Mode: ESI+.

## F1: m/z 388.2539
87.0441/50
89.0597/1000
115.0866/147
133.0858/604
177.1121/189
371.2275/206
Likely Octaethylene glycol, OCCOCCOCCOCCOCCOCCOCCOCCO (C16H34O9, [M+NH4]+). Likely class: Organooxygen compounds. Elutes at 3.7 min.
Peak formulas, by exact mass: 87.0441 C4H7O2+; 89.0597 C4H9O2+ from *CCOCCO; 177.1121 C8H17O4+ from *CCOCCOCCOCCO; 371.2275 C16H35O9+ (loss of NH3)
Candidates for C16H34O9 [M+NH4]+, with the chance of each: Octaethylene glycol, OCCOCCOCCOCCOCCOCCOCCOCCO (0.90); none of these (0.10)

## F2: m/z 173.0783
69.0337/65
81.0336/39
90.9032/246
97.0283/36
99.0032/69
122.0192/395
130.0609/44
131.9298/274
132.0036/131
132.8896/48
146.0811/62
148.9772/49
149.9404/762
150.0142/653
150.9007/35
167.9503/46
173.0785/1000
Ion formula probably C6H14NaO4+. A better scan would help confirm this. Some main peaks are unassigned, so the spectrum may be mixed. Elutes at 3.7 min.

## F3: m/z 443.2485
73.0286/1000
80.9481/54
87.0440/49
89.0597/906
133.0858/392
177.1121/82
C19H39O11+; most likely C19H38O11 as [M+H]+. No structure assigned. Elutes at 3.7 min.
Peak formulas, by exact mass: 73.0286 C3H5O2+; 87.0440 C4H7O2+; 89.0597 C4H9O2+; 177.1121 C8H17O4+
Candidates for C19H38O11 [M+H]+, with the chance of each: O=COCCOCCOCCOCCOCCOCCOCCOCCOCCO (in silico) (0.17); O=C(O)CCOCCOCCOCCOCCOCCOCCOCCOCCO (0.05); none of these (0.78)

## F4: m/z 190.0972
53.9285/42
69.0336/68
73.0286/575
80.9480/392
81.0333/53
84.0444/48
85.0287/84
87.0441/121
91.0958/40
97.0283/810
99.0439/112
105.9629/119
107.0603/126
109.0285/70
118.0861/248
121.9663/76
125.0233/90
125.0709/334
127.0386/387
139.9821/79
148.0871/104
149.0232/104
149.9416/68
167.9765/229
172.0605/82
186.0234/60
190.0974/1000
Composition C10H12N3O+; not identified further. A better scan would help confirm this. Elutes at 3.8 min.

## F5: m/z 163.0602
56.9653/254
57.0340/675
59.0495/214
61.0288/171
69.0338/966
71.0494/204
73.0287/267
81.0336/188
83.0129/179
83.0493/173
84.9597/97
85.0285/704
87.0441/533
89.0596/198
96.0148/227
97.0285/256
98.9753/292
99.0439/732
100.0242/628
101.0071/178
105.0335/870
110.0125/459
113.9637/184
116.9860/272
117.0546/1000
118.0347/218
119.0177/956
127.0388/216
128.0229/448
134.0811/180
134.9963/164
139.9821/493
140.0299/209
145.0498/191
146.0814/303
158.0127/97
Ion formula probably C6H11O5+. Elutes at 3.8 min.
Peak formulas, by exact mass: 57.0340 C3H5O+; 59.0495 C3H7O+; 61.0288 C2H5O2+; 69.0338 C4H5O+ (loss of C2H6O4); 71.0494 C4H7O+ (loss of C2H4O4); 73.0287 C3H5O2+ (loss of C3H6O3); 81.0336 C5H5O+ (loss of CH6O4); 83.0129 C4H3O2+ (loss of C2H8O3); 83.0493 C5H7O+ (loss of CH4O4); 85.0285 C4H5O2+ (loss of C2H6O3); 87.0441 C4H7O2+ (loss of C2H4O3); 89.0596 C4H9O2+ (loss of C2H2O3); 97.0285 C5H5O2+ (loss of CH6O3); 99.0439 C5H7O2+ (loss of CH2O2 + H2O); 117.0546 C5H9O3+ (loss of CH2O2); 127.0388 C6H7O3+ (loss of 2 H2O); 145.0498 C6H9O4+ (loss of H2O)

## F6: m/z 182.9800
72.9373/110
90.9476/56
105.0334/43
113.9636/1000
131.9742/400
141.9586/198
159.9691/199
Likely inorganic or metal-containing ion. Elutes at 3.8 min.

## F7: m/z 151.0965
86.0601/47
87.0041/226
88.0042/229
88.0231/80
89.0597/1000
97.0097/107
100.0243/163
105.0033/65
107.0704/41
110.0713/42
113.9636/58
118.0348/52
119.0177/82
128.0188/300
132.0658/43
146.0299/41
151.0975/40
Likely Triethylene glycol, OCCOCCOCCO (C6H14O4, [M+H]+). Some main peaks are unassigned, so the spectrum may be mixed. Elutes at 3.9 min.

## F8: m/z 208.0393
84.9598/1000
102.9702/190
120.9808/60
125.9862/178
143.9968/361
Likely calcium adduct ion: CaC7H10N3O2+. Elutes at 3.9 min.

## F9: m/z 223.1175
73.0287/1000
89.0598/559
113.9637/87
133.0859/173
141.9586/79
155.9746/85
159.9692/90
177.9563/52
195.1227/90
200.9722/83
Tentatively 2-[2-[2-(2-hydroxyethoxy)ethoxy]ethoxy]ethyl formate, O=COCCOCCOCCOCCO (C9H18O6, [M+H]+). Likely class: Carboxylic acids and derivatives. Elutes at 3.9 min.
Peak formulas, by exact mass: 73.0287 C3H5O2+; 89.0598 C4H9O2+; 195.1227 C8H19O5+ (loss of CO)
Candidates for C9H18O6 [M+H]+, with the chance of each: 2-[2-[2-(2-hydroxyethoxy)ethoxy]ethoxy]ethyl formate, O=COCCOCCOCCOCCO (0.51); none of these (0.49)

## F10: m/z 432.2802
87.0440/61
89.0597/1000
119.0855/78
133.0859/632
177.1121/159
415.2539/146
Likely Nonaethylene glycol, OCCOCCOCCOCCOCCOCCOCCOCCOCCO (C18H38O10, [M+NH4]+). Likely class: Organooxygen compounds. Elutes at 3.9 min.
Peak formulas, by exact mass: 87.0440 C4H7O2+; 89.0597 C4H9O2+ from *CCOCCO; 119.0855 C9H11+; 177.1121 C8H17O4+ from *CCOCCOCCOCCO; 415.2539 C18H39O10+ (loss of NH3)
Candidates for C18H38O10 [M+NH4]+, with the chance of each: Nonaethylene glycol, OCCOCCOCCOCCOCCOCCOCCOCCOCCO (0.88); none of these (0.12)

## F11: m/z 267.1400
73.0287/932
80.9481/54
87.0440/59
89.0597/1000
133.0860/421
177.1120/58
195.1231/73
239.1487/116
Fragments with one fitting formula: 89.0597 C4H9O2+, 87.0440 C4H7O2+, 73.0287 C3H5O2+. Possible markers: 89.0597 (polyethylene glycol unit). No formula scored well. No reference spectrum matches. Elutes at 3.9 min.

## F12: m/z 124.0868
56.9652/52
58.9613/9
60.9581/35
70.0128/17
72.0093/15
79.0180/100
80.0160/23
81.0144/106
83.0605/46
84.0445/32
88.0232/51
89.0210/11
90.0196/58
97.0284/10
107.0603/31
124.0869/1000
Composition C6H10N3+; not identified further. Elutes at 3.9 min.

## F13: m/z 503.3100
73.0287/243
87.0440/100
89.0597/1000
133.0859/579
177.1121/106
Ion formula probably C28H43N2O6+. A better scan would help confirm this. Elutes at 4.0 min.
Peak formulas, by exact mass: 73.0287 C3H5O2+; 87.0440 C4H7O2+

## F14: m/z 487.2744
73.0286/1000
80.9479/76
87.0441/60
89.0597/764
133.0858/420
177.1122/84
Ion formula probably C21H43O12+. Elutes at 4.0 min.
Peak formulas, by exact mass: 73.0286 C3H5O2+; 87.0441 C4H7O2+; 89.0597 C4H9O2+; 177.1122 C8H17O4+
Candidates for C21H42O12 [M+H]+, with the chance of each: O=COCCOCCOCCOCCOCCOCCOCCOCCOCCOCCO (in silico) (0.14); none of these (0.86)

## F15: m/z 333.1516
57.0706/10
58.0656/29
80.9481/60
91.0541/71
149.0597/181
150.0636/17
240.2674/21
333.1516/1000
Ion formula probably C18H22NO5+. The selected precursor is its M+1 isotope peak. Elutes at 4.0 min.

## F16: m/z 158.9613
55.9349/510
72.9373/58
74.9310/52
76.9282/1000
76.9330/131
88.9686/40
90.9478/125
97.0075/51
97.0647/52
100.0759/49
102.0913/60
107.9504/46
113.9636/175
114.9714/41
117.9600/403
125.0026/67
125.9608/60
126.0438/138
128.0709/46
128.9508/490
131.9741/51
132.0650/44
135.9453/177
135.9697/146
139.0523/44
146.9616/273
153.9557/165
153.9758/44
Likely inorganic or metal-containing ion. Elutes at 4.0 min.

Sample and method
MS platform: Q Exactive
Run type: blank
Method: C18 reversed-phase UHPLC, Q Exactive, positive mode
Title: EMP 500 Metabolomics
Keywords: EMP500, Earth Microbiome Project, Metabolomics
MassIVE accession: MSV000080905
